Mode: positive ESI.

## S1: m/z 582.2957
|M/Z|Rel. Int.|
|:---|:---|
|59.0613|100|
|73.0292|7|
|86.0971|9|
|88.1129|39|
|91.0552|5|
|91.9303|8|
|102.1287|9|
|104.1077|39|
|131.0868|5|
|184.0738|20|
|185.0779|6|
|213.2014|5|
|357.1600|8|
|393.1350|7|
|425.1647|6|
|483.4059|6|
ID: Best ion formula, uncertain: C28H50KNO7P+. A better scan would help confirm this. Some main peaks are unassigned, so the spectrum may be mixed. RT = 3.3 min

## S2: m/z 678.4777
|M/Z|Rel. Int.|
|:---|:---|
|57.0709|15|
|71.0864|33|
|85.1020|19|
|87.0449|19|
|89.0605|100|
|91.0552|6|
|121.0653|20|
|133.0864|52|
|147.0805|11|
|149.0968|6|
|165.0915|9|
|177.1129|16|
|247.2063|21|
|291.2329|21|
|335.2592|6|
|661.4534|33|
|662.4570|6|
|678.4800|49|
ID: Assigned ions: 661.4534 C35H65O11+, 133.0864 C6H13O3+, 89.0605 C4H9O2+, 71.0864 C5H11+. [M+NH4]+ of C35H64O11; a weak lead is CC(C)CCCCCCc1ccc(OCCOCCOCCOCCOCCOCCOCCOCCOCCOCCO)cc1 or something close to it. RT = 3.3 min.
Chance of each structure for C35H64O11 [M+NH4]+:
- CCCCCCCCCc1ccc(OCCOCCOCCOCCOCCOCCOCCOCCOCCOCCO)cc1 (29%)
- CCCCCCC(C)(C)c1ccc(OCCOCCOCCOCCOCCOCCOCCOCCOCCOCCO)cc1 (14%)
- CC(C)C(C)CC(C)(C)c1ccc(OCCOCCOCCOCCOCCOCCOCCOCCOCCOCCO)cc1 (6%)
- CC(C)CCCCCCc1ccc(OCCOCCOCCOCCOCCOCCOCCOCCOCCOCCO)cc1 (3%)
- something else (48%)

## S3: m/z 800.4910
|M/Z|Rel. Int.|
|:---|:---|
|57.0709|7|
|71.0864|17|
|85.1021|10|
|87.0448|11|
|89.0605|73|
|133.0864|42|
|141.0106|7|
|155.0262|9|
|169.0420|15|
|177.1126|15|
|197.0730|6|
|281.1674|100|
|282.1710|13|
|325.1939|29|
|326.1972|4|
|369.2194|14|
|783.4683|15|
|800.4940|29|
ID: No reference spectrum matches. Formula: undetermined. Mass differences fit NH3 to 783.4683. Low-mass fragments fit 89.0605 C4H9O2+, 87.0448 C4H7O2+, 85.1021 C6H13+, 71.0864 C5H11+, 57.0709 C4H9+. Often a marker: 89.0605 (polyethylene glycol unit); isomers are possible. RT = 3.3 min

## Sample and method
Organism or sample type: Homo sapiens
Mass spectrometer: Q-Exactive
Preparation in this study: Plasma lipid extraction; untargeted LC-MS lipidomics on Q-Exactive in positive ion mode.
Material: plasma
Clinical group: early-stage lung cancer
Method: positive mode LC-MS, Q-Exactive
Data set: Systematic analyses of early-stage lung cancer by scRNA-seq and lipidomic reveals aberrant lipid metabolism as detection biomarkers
